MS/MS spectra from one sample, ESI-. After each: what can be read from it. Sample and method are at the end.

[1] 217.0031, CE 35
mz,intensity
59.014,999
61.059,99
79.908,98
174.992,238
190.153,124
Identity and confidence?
Losses from the precursor: C2H2O to 174.992. No confident formula. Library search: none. Observed at 1164 s.

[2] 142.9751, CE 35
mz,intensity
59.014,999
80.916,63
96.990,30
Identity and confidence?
Best ion formula, uncertain: C2H4ClO5-. Another ion of the same compound would help confirm this. (p = 0.81) The spectrum may be mixed. Observed at 1165 s.

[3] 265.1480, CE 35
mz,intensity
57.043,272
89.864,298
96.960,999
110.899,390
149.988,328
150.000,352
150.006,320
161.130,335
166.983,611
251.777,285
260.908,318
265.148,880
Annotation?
Best ion formula, uncertain: C12H25O4S-. Some main peaks are unassigned, so the spectrum may be mixed. The spectrum may be mixed. Observed at 1171 s.

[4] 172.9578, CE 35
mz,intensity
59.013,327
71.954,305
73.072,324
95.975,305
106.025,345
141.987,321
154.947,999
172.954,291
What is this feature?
Likely inorganic or metal-containing ion. (p = 0.65). Observed at 1165 s.

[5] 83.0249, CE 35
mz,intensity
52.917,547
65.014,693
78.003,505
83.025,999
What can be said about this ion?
Best ion formula, uncertain: C3H3N2O-. A better scan would help confirm this. Observed at 1172 s.

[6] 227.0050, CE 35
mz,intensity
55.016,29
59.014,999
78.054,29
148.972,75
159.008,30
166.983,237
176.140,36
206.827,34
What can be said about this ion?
Losses from the precursor: C2H4O2 to 166.983. Candidate ion formulas, none certain: C6H11O5S2- (score 0.43, explains 56%). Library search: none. Observed at 1169 s.

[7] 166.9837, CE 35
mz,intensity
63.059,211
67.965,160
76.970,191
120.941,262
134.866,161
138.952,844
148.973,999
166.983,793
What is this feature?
Likely inorganic or metal-containing ion. (p = 0.80). Observed at 1174 s.

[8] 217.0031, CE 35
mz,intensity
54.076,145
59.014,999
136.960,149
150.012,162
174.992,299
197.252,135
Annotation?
Losses from the precursor: C2H2O to 174.992. Candidate ion formulas, none certain: C4H11O6P2- (score 0.11, explains 32%). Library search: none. Observed at 1169 s.

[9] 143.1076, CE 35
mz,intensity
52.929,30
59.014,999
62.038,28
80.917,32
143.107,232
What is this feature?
C8H15O2-; most likely C8H16O2 as [M-H]-. No structure assigned. (p = 0.79). Observed at 1163 s.
Peak assignments: 143.107 C8H15O2- (precursor); 59.014 C2H3O2- (loss of C6H12)
Chance of each structure for C8H16O2 [M-H]-: Hexyl acetate, CCCCCCOC(C)=O (0.15); octanoate, CCCCCCCC(=O)O (0.10); something else (0.75)

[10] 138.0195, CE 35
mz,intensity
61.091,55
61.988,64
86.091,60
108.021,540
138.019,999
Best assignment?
Ion formula C6H4NO3-; adduct and structure open. Observed at 1173 s.

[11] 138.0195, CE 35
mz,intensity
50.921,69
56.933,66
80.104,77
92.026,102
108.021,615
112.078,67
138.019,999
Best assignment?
[M-H]- of C6H5NO3; best candidate, uncertain: 4-Nitrophenol, O=[N+]([O-])c1ccc(O)cc1. Observed at 1168 s.

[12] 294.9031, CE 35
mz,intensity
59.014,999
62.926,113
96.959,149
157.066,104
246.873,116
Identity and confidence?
Likely salt cluster ion: C4H6O8ClK2-. A better scan would help confirm this. (p = 0.94). Observed at 1167 s.

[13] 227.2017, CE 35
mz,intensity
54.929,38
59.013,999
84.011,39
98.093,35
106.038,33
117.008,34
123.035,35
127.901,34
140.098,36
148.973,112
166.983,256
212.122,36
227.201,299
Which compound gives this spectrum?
Candidate ion formulas, none certain: C14H27O2- (score 0.55, explains 28%). If right, neutral C14H28O2, [M-H]-. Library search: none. The spectrum may be mixed. Observed at 1172 s.

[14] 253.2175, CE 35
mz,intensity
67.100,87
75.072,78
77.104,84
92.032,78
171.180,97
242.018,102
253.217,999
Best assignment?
Best ion formula, uncertain: C16H29O2-. Observed at 1170 s.

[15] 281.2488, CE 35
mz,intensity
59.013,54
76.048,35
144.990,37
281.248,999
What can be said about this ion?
Best ion formula, uncertain: C18H33O2-. Observed at 1174 s.

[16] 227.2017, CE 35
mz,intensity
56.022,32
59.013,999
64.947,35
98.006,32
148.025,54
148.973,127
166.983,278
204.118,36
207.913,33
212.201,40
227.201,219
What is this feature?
C14H27O2-; most likely C14H28O2 as [M-H]-. No structure assigned. Likely class: Fatty Acyls. A better scan would help confirm this. (p = 0.90) The spectrum may be mixed. Observed at 1161 s.
Peak assignments: 227.201 C14H27O2- (precursor); 59.013 C2H3O2-
Chance of each structure for C14H28O2 [M-H]-: Myristic acid, CCCCCCCCCCCCCC(=O)O (0.26); Dodecyl acetate, CCCCCCCCCCCCOC(C)=O (0.11); something else (0.63)

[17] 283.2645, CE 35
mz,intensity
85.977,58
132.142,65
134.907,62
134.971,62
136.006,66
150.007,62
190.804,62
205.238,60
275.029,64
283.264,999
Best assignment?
Best ion formula, uncertain: C18H35O2-. Observed at 1163 s.

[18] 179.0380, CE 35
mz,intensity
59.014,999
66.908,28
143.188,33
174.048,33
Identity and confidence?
C6H11O4S-; most likely C6H12O4S as [M-H]-. No structure assigned. A better scan would help confirm this. (p = 0.84). Observed at 1172 s.
Peak assignments: 59.014 C2H3O2-

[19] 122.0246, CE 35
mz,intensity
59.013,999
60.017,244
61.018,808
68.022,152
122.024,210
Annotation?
Best ion formula, uncertain: C6H4NO2-. A better scan would help confirm this. Observed at 1164 s.

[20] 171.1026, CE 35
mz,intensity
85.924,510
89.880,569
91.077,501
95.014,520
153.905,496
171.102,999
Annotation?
Best ion formula, uncertain: C9H15O3-. Observed at 1167 s.

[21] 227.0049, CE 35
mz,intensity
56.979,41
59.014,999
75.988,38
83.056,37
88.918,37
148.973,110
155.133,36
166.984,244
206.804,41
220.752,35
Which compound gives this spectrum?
Losses from the precursor: C2H4O2 to 166.984. Candidate ion formulas, none certain: C6H11O5S2- (score 0.13, explains 47%). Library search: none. Observed at 1163 s.

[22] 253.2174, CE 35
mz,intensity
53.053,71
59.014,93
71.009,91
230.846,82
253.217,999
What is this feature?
C16H29O2-; most likely C16H30O2 as [M-H]-. No structure assigned. Observed at 1164 s.

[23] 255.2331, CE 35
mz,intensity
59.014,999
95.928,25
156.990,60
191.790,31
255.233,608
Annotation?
C16H31O2-; most likely C16H32O2 as [M-H]-. No structure assigned. (p = 0.73). Observed at 1161 s.
Peak assignments: 255.233 C16H31O2- (precursor); 59.014 C2H3O2-
Chance of each structure for C16H32O2 [M-H]-: Tetradecyl acetate, CCCCCCCCCCCCCCOC(C)=O (0.25); tetradecan-2-yl acetate, CCCCCCCCCCCCC(C)OC(C)=O (0.04); tetradecan-6-yl acetate, CCCCCCCCC(CCCCC)OC(C)=O (0.03); tetradecan-7-yl acetate, CCCCCCCC(CCCCCC)OC(C)=O (0.03); something else (0.65)

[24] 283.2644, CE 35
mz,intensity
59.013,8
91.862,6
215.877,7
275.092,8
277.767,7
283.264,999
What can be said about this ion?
Ion formula C18H35O2-; adduct and structure open. Observed at 1169 s.

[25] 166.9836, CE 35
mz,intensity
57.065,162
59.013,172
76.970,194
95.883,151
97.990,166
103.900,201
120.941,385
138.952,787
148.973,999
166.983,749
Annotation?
Likely inorganic or metal-containing ion. (p = 0.80). Observed at 1163 s.

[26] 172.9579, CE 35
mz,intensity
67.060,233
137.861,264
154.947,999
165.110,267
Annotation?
Likely inorganic or metal-containing ion. (p = 0.65). Observed at 1160 s.

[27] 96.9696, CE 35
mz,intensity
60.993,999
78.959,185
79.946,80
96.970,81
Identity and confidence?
CH2ClO3-; most likely CH3ClO3 as [M-H]-. No structure assigned. A better scan would help confirm this. (p = 0.70). Observed at 1174 s.
Peak assignments: 96.970 CH2ClO3- (precursor); 78.959 CClO2- (loss of H2O); 60.993 CHO3- (loss of HCl)
Chance of each structure: chloromethanetriol, OC(O)(O)Cl as [M-H]- (0.21); Carbonic acid, O=C(O)O as [M+Cl]- (0.13); something else (0.66)

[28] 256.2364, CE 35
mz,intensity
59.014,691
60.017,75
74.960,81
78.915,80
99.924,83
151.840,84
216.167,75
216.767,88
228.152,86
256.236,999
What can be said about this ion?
C16H31O2-; most likely C16H32O2 as [M-H]-. No structure assigned. Likely class: Fatty Acyls. The selected precursor is its M+1 isotope peak. (p = 0.88). Observed at 1166 s.

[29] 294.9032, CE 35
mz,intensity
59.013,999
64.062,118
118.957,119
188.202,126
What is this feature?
Likely salt cluster ion: C4H6O8ClK2-. A better scan would help confirm this. (p = 0.94). Observed at 1172 s.

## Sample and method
Organism or sample type: Vibrio cholerae
Acquired on: Thermo Fusion Orbitrap
Sample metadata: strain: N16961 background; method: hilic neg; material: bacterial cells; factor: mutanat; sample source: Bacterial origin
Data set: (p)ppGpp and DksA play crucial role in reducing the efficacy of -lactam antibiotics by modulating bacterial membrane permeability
